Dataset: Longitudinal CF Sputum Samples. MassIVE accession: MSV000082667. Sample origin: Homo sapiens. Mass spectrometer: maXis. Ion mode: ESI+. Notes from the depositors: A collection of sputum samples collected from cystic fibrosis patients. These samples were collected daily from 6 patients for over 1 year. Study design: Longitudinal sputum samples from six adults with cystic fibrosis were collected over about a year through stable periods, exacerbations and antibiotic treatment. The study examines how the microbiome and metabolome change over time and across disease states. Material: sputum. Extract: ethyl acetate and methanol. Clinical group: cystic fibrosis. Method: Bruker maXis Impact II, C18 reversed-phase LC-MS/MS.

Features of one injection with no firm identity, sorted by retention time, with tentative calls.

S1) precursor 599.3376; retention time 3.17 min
284.121;1000
397.207;575 "C18H29N4O6+"
599.335;495 "C27H47N6O9+ precursor"
486.256;413 "C21H36N5O8+"
299.169;372
155.082;294
256.128;284 "C11H18N3O4+"
129.102;275 "C6H13N2O+"
243.132;268 "C9H17N5O3+•"
215.136;257
242.146;257
268.168;214 "C16H20N4+•"
171.113;208 "C8H15N2O2+"
211.145;187
Interpretation: C27H47N6O9+; most likely C27H46N6O9 as [M+H]+. No structure assigned.

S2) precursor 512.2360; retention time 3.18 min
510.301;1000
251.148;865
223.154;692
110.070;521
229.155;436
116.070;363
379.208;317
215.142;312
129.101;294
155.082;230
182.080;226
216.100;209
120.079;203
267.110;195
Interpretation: By mass alone: 116.070 C5H10NO2+.

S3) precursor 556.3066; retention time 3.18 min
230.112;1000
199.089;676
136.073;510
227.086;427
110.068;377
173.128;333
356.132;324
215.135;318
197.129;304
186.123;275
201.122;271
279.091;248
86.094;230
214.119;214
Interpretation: By mass alone: 173.128 C8H17N2O2+.

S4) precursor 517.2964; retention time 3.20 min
201.121;1000
120.080;641 "C8H10N+"
186.086;636 "C7H12N3O3+"
269.123;631
129.100;623
203.104;594 "C9H11N6+"
287.133;533 "C11H19N4O5+"
215.142;479 "C15H19O+"
243.133;475 "C11H19N2O4+"
110.070;471
226.118;339 "C10H16N3O3+"
229.155;334 "C11H21N2O3+"
229.116;323 "C8H15N5O3+•"
132.102;314 "C6H14NO2+"
Interpretation: C22H41N6O8+; most likely C22H40N6O8 as [M+H]+. No structure assigned. A better scan would help confirm this.

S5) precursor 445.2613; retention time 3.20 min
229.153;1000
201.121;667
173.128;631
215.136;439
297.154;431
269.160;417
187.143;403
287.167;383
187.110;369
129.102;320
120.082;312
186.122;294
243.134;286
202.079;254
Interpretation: By mass alone: 173.128 C8H17N2O2+, 129.102 C6H13N2O+.

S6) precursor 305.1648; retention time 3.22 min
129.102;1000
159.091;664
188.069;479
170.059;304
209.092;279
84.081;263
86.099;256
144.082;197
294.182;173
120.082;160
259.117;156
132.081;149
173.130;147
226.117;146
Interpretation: By mass alone: 159.091 C10H11N2+, 129.102 C6H13N2O+, 84.081 C5H10N+.

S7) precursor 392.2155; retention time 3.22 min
120.080;1000 "C8H10N+"
127.086;867 "C6H11N2O+"
136.075;719 "C8H10NO+"
129.103;627 "C6H13N2O+"
229.157;387 "C14H19N3+•"
84.080;320 "C5H10N+"
110.068;278
128.089;229
137.075;210
168.068;208 "C11H8N2+•"
197.121;203
288.201;203
181.097;198 "C9H13N2O2+"
184.147;193
Interpretation: C20H30N3O5+; most likely C20H29N3O5 as [M+H]+. No structure assigned. A better scan would help confirm this.
Candidates for C20H29N3O5 [M+H]+, with the chance of each: Tyr-Pro-Ile, CCC(C)C(NC(=O)C1CCCN1C(=O)C(N)Cc1ccc(O)cc1)C(=O)O (0.15); Tyr-Pro-Leu, CC(C)CC(NC(=O)C1CCCN1C(=O)C(N)Cc1ccc(O)cc1)C(=O)O (0.08); not listed (0.77)

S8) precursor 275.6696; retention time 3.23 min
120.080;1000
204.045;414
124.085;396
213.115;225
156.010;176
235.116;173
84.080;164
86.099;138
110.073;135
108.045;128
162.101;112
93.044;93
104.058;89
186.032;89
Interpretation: Unknown.

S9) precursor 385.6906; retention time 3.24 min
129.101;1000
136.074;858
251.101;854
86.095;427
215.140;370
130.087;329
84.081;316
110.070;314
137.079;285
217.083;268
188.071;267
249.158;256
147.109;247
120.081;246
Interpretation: By mass alone: 120.081 C8H10N+.

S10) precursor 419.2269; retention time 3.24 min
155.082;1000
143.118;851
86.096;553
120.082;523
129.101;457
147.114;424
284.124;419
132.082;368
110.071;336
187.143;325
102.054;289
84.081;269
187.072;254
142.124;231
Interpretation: By mass alone: 143.118 C7H15N2O+, 110.071 C5H8N3+, 86.096 C5H12N+, 84.081 C5H10N+.

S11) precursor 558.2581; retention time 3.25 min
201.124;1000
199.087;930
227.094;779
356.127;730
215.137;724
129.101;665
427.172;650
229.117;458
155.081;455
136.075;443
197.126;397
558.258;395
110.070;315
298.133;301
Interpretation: By mass alone: 155.081 C7H11N2O2+, 136.075 C8H10NO+.

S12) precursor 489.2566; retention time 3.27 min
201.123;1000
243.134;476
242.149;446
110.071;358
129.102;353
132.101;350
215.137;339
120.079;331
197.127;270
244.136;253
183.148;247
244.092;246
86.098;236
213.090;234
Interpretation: By mass alone: 129.102 C6H13N2O+, 110.071 C5H8N3+.

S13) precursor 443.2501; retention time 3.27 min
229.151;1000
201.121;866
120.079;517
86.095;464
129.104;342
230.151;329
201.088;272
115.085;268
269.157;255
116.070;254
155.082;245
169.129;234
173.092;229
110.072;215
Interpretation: By mass alone: 173.092 C7H13N2O3+, 155.082 C7H11N2O2+.

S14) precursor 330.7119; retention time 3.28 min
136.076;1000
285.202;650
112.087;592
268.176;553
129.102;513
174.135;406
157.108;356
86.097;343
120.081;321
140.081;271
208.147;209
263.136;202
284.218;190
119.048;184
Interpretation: By mass alone: 129.102 C6H13N2O+, 112.087 C5H10N3+.

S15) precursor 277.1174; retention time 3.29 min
124.087;1000
108.043;767 "C6H6NO+"
120.081;635 "C8H10N+"
92.049;325 "C6H6N+"
213.113;317
186.031;290 "C11H6O3+•"
204.044;216
103.055;169 "C8H7+"
156.010;147
95.059;117 "C5H7N2+"
122.069;116
110.060;109 "C6H8NO+"
125.072;74
125.086;68
Interpretation: Ion formula probably C14H17N2O4+.

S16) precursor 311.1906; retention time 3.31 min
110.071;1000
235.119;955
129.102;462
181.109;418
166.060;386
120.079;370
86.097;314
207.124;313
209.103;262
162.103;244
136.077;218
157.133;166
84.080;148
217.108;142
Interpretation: By mass alone: 157.133 C8H17N2O+, 129.102 C6H13N2O+, 110.071 C5H8N3+, 86.097 C5H12N+, 84.080 C5H10N+.

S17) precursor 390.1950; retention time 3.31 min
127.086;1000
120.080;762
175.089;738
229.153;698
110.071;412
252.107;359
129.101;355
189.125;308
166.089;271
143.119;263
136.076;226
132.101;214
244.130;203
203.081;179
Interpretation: By mass alone: 127.086 C6H11N2O+, 120.080 C8H10N+.

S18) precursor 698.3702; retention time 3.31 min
252.135;1000 "C14H20O4+•"
244.090;797
698.372;795 "C31H52N7O11+ precursor"
155.081;685 "C7H11N2O2+"
323.206;623
351.200;517
544.297;339 "C24H42N5O9+"
127.088;270
438.235;260
352.201;259 "C21H26N3O2+"
358.171;254
229.155;234 "C11H21N2O3+"
567.275;223 "C25H39N6O9+"
216.098;222
Interpretation: Ion formula probably C31H52N7O11+. A better scan would help confirm this.

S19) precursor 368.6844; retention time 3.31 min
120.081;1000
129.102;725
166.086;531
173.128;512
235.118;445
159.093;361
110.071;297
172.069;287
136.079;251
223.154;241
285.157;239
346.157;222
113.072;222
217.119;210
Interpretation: By mass alone: 166.086 C9H12NO2+, 129.102 C6H13N2O+, 110.071 C5H8N3+.

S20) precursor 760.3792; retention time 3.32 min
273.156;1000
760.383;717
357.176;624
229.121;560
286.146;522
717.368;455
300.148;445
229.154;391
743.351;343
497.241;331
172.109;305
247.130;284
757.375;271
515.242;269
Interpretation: Mass differences fit NH3 to 743.351.

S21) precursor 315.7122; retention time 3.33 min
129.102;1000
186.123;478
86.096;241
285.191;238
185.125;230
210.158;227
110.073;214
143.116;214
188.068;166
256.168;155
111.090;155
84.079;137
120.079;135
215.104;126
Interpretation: By mass alone: 86.096 C5H12N+.

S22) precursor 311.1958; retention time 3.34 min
129.102;1000 "C6H13N2O+"
110.072;490
136.076;429 "C8H10NO+"
120.081;403 "C8H10N+"
84.081;246 "C5H10N+"
166.061;202 "C9H10O3+•"
86.095;168
157.107;157
235.123;135
209.100;117
183.149;108 "C10H19N2O+"
162.101;106
130.104;104
256.162;95
Interpretation: C16H27N2O4+; most likely C16H26N2O4 as [M+H]+. No structure assigned.

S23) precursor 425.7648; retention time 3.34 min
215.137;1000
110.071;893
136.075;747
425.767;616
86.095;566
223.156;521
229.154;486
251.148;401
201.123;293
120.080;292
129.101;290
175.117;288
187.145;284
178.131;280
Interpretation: By mass alone: 120.080 C8H10N+, 110.071 C5H8N3+.

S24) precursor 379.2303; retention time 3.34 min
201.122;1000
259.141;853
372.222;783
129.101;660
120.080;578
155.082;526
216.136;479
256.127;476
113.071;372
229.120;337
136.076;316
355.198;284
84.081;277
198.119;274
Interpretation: By mass alone: 120.080 C8H10N+, 113.071 C5H9N2O+.

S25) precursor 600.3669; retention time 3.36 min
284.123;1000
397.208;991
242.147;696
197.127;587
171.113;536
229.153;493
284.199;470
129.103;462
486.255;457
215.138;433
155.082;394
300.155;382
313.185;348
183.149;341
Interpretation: Not annotated.

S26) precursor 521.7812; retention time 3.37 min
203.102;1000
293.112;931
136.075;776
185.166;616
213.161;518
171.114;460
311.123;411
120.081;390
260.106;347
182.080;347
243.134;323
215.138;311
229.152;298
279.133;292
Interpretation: By mass alone: 136.075 C8H10NO+, 120.081 C8H10N+.

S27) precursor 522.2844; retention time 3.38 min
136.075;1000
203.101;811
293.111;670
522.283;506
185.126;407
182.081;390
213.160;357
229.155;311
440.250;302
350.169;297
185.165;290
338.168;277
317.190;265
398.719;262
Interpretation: By mass alone: 136.075 C8H10NO+.

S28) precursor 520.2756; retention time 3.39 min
136.076;1000 "C8H10NO+"
120.080;619 "C8H10N+"
203.101;615
157.132;467
246.135;423 "C12H16N5O+"
185.128;376 "C9H17N2O2+"
281.124;356 "C12H17N4O4+"
143.117;337 "C7H15N2O+"
201.125;332 "C12H15N3+•"
182.081;303 "C9H12NO3+"
260.107;276 "C18H14NO+"
86.097;270
129.103;265
317.690;242
Interpretation: Ion formula probably C25H38N5O7+. A better scan would help confirm this.

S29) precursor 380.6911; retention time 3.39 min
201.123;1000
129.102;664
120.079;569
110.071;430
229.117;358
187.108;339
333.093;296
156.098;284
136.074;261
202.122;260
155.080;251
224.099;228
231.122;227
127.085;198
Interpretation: By mass alone: 129.102 C6H13N2O+, 110.071 C5H8N3+.
